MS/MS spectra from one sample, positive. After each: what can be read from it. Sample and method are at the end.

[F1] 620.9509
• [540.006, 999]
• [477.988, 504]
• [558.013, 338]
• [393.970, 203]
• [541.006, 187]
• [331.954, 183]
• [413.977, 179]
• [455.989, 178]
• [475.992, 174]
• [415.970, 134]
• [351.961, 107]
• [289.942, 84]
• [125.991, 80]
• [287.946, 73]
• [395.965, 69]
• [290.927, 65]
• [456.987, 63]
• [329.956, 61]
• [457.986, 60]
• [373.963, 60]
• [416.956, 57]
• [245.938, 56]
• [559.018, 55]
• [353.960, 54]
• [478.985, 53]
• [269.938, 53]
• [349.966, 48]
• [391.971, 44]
Likely inorganic or metal-containing ion. RT 0.2 min.

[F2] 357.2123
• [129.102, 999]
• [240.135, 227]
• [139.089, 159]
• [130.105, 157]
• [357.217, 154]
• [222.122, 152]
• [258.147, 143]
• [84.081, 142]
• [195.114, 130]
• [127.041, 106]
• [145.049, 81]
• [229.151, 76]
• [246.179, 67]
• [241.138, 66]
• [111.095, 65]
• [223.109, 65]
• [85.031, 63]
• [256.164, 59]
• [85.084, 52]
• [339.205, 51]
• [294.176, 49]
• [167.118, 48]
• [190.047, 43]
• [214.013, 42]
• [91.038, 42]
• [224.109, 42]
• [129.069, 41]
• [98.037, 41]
The ion is C16H29N4O5+. This scan alone may not settle the call. RT 0.7 min.
Peaks:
  357.217: C16H29N4O5+ precursor
  339.205: C16H27N4O4+ (loss of H2O)
  258.147: C11H20N3O4+ (loss of C5H9NO)
  256.164: C12H22N3O3+
  240.135: C11H18N3O3+
  224.109: C15H14NO+
  223.109: C11H15N2O3+
  222.122: C11H16N3O2+
  195.114: C10H15N2O2+
  190.047: C5H8N3O5+
  167.118: C9H15N2O+
  145.049: C6H9O4+
  129.102: C6H13N2O+
  129.069: C10H9+
  84.081: C5H10N+
Chance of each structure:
  Glu-Lys-Val, CC(C)C(NC(=O)C(CCCCN)NC(=O)C(N)CCC(=O)O)C(=O)O as [M+H-H2O]+ (14%)
  CC(C)C(NC(=O)C(CCCCN)NC(=O)C1CCC(=O)N1)C(=O)O as [M+H]+ (in silico) (9%)
  other (77%)

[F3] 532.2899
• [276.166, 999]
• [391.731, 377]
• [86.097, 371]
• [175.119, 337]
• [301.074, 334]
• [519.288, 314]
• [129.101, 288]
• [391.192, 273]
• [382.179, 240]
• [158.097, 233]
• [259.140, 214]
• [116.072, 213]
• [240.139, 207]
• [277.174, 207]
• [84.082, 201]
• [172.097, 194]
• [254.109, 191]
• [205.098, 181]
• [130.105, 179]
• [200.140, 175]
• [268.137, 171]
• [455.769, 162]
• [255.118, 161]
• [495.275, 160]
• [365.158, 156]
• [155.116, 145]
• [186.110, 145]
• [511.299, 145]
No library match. Formula: undetermined. Low-mass fragments fit 158.097 C11H12N+, 116.072 C5H10NO2+, 86.097 C5H12N+, 84.082 C5H10N+. RT 2.7 min.

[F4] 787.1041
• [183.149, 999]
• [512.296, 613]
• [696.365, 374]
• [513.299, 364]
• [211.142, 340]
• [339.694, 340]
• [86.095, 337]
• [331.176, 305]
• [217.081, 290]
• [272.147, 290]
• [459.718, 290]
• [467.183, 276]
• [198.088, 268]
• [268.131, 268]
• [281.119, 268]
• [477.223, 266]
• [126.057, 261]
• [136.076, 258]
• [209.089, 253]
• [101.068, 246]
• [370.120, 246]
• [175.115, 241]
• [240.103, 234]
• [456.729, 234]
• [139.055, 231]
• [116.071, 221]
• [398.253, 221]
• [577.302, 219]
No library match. Formula: undetermined. Low-mass fragments fit 116.071 C5H10NO2+, 86.095 C5H12N+. RT 3.4 min.

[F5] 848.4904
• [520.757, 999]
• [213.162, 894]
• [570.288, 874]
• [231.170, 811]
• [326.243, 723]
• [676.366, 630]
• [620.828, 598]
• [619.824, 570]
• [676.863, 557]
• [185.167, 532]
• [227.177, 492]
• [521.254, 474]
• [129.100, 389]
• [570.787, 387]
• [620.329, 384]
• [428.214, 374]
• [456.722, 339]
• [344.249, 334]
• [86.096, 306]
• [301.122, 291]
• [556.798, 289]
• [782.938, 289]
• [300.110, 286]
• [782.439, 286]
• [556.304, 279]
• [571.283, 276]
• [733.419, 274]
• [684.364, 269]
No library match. Formula: undetermined. Low-mass fragments fit 86.096 C5H12N+. RT 4.2 min.

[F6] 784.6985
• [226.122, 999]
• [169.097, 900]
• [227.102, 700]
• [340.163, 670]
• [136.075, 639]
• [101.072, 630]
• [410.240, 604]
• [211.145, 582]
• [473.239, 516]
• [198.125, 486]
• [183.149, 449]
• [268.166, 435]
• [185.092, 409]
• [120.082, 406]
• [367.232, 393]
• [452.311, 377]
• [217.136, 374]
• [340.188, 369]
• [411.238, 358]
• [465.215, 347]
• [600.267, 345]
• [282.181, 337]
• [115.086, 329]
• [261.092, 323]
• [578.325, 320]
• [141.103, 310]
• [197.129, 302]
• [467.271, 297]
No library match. Formula: undetermined. Low-mass fragments fit 115.086 C5H11N2O+, 101.072 C4H9N2O+. RT 4.6 min.

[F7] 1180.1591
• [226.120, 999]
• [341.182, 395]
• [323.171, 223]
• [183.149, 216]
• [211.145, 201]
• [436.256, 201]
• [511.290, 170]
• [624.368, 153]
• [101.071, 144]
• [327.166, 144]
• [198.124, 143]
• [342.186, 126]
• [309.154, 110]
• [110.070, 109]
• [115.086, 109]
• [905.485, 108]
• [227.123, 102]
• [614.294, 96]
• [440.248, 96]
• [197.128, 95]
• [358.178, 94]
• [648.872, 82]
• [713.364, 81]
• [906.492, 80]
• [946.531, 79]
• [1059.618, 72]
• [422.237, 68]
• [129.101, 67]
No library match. Formula: undetermined. Low-mass fragments fit 115.086 C5H11N2O+, 101.071 C4H9N2O+. RT 4.9 min.

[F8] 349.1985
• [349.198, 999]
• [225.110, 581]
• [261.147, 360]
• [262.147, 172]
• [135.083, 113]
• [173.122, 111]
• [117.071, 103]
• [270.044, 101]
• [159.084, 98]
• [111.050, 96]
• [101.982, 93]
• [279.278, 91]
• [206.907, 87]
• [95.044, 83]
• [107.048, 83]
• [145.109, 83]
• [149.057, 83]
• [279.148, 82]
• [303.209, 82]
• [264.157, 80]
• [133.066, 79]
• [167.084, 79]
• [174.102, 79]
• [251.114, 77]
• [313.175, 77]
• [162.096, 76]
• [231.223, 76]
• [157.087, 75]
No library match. Formula: undetermined. Precursor loses 2 H2O to 313.175. Low-mass fragments fit 117.071 C9H9+. RT 4.9 min.

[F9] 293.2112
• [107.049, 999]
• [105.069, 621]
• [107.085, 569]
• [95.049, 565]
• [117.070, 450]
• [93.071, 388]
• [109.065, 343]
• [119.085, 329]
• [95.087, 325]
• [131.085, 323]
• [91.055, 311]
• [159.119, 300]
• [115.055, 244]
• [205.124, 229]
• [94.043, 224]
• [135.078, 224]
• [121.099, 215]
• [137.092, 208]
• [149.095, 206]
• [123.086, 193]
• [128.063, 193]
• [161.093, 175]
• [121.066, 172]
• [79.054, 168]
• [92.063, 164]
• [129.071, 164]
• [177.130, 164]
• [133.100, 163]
The ion is C18H29O3+. This scan alone may not settle the call. RT 5.6 min.
Peaks:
  205.124: C13H17O2+ (loss of C5H12O)
  159.119: C12H15+
  149.095: C10H13O+
  133.100: C10H13+
  131.085: C10H11+
  129.071: C10H9+
  121.066: C8H9O+
  119.085: C9H11+
  117.070: C9H9+
  115.055: C9H7+
  109.065: C7H9O+
  107.085: C8H11+
  107.049: C7H7O+
  105.069: C8H9+
  95.087: C7H11+
  95.049: C6H7O+
  93.071: C7H9+
  91.055: C7H7+
  79.054: C6H7+

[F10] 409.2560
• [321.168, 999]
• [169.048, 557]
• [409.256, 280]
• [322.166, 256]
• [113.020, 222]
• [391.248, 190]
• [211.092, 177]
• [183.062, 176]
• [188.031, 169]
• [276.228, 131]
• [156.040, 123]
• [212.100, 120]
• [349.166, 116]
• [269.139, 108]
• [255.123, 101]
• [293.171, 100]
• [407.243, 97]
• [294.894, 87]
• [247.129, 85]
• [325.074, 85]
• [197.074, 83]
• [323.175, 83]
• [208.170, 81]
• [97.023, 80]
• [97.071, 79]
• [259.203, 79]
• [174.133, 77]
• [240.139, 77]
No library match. Formula: undetermined. Precursor loses H2O to 391.248. RT 6.4 min.

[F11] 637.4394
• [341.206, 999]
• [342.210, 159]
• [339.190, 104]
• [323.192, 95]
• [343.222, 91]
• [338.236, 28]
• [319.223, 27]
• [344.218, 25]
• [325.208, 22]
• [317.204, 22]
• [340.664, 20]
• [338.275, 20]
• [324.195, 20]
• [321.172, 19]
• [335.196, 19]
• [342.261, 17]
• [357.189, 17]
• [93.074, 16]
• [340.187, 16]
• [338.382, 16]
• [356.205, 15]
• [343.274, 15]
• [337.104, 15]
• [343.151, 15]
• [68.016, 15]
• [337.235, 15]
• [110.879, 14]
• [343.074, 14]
Ion formula probably C35H61N2O8+. RT 6.7 min.
Peaks:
  343.222: C17H31N2O5+
  341.206: C17H29N2O5+

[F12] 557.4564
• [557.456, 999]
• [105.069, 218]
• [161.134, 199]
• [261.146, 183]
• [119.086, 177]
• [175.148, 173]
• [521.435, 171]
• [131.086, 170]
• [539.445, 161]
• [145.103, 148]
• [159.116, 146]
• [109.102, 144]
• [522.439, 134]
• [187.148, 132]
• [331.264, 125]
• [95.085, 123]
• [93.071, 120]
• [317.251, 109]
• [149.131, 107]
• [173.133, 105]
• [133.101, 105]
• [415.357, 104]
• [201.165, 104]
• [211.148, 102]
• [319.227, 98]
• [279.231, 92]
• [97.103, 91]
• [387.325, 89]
Ion formula probably C36H61O4+. RT 6.7 min.
Peaks:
  557.456: C36H61O4+ precursor
  539.445: C36H59O3+ (loss of H2O)
  521.435: C36H57O2+ (loss of 2 H2O)
  415.357: C28H47O2+
  387.325: C26H43O2+
  331.264: C22H35O2+
  319.227: C20H31O3+
  317.251: C21H33O2+
  279.231: C18H31O2+
  211.148: C16H19+
  201.165: C15H21+
  187.148: C14H19+
  175.148: C13H19+
  173.133: C13H17+
  161.134: C12H17+
  159.116: C12H15+
  149.131: C11H17+
  145.103: C11H13+
  133.101: C10H13+
  131.086: C10H11+
  119.086: C9H11+
  109.102: C8H13+
  105.069: C8H9+
  97.103: C7H13+
  95.085: C7H11+
  93.071: C7H9+

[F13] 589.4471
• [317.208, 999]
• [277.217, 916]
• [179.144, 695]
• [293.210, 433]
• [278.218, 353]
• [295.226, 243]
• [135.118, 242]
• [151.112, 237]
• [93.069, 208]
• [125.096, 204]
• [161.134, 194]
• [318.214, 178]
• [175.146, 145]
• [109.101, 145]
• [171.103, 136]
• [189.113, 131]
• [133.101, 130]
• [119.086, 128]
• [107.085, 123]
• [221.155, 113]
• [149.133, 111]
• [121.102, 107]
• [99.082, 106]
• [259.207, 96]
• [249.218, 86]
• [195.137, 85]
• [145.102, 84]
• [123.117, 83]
The ion is C36H61O6+. RT 6.9 min.
Peaks:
  295.226: C18H31O3+
  293.210: C18H29O3+
  277.217: C18H29O2+
  259.207: C18H27O+
  221.155: C14H21O2+
  195.137: C12H19O2+
  189.113: C9H17O4+
  179.144: C12H19O+
  171.103: C9H15O3+
  161.134: C12H17+
  151.112: C10H15O+
  149.133: C11H17+
  145.102: C11H13+
  135.118: C10H15+
  133.101: C10H13+
  125.096: C8H13O+
  123.117: C9H15+
  121.102: C9H13+
  119.086: C9H11+
  109.101: C8H13+
  107.085: C8H11+
  99.082: C6H11O+
  93.069: C7H9+

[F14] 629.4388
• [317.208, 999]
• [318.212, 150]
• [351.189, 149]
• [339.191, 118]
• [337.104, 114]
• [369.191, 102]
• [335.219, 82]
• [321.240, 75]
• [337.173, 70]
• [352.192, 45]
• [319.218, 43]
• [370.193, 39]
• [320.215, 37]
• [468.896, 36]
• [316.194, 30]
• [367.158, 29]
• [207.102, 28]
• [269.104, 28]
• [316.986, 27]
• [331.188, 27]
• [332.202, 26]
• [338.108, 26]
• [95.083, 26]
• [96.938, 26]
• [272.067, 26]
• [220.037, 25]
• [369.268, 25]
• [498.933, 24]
Ion formula probably C36H62NaO7+. Another ion of the same compound would help confirm this. RT 6.9 min.
Peaks:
  339.191: C20H28NaO3+
  317.208: C18H30NaO3+

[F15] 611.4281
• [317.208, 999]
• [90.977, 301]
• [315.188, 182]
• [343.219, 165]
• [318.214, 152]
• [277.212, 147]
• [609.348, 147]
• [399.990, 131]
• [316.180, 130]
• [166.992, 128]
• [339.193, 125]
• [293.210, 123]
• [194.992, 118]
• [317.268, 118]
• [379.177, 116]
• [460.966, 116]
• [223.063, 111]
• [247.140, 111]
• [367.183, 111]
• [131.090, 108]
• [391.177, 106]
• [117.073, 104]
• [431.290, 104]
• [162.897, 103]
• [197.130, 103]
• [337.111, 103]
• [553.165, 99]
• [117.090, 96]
The ion is C36H60NaO6+. Another ion of the same compound would help confirm this. RT 6.9 min.

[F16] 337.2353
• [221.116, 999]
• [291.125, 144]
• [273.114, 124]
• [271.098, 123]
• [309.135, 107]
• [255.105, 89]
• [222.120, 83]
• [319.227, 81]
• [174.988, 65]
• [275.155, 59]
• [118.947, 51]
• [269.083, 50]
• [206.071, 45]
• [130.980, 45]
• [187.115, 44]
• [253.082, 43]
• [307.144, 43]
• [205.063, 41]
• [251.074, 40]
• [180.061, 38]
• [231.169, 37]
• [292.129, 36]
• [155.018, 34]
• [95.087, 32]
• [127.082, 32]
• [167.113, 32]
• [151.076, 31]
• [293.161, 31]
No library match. Tentative formulas, best first: C20H33O4+ 0.08. RT 7.1 min.

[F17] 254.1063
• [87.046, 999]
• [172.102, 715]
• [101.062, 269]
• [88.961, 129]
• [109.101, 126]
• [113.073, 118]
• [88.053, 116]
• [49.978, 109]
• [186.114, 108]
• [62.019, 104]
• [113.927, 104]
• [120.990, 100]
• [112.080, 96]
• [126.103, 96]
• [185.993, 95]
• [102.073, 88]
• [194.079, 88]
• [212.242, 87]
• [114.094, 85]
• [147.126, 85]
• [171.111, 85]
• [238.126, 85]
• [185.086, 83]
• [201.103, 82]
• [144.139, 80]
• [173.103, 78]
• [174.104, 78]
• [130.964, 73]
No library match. Formula: undetermined. RT 10.8 min.

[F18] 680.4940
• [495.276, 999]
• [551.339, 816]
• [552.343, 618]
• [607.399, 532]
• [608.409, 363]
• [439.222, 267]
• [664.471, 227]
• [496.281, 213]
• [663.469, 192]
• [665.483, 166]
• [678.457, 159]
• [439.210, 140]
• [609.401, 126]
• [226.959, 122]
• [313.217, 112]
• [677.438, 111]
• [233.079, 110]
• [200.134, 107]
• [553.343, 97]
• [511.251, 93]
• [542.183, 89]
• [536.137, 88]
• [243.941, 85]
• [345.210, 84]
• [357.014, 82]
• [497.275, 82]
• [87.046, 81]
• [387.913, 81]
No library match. Formula: undetermined. Precursor loses NH3 to 663.469. Low-mass fragments fit 87.046 C4H7O2+. RT 11.5 min.

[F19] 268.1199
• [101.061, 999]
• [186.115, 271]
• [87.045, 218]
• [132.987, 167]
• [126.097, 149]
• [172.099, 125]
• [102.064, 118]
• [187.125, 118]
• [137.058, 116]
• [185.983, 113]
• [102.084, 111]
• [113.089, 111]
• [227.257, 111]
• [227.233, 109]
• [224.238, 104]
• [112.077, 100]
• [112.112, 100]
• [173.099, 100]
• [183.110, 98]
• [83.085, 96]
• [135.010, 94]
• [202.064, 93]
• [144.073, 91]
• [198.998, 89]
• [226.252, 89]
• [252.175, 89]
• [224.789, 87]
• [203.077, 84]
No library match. Formula: undetermined. Low-mass fragments fit 112.112 C7H14N+, 87.045 C4H7O2+, 83.085 C6H11+. RT 12.5 min.

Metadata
Sample origin: Homo sapiens
MS platform: maXis
This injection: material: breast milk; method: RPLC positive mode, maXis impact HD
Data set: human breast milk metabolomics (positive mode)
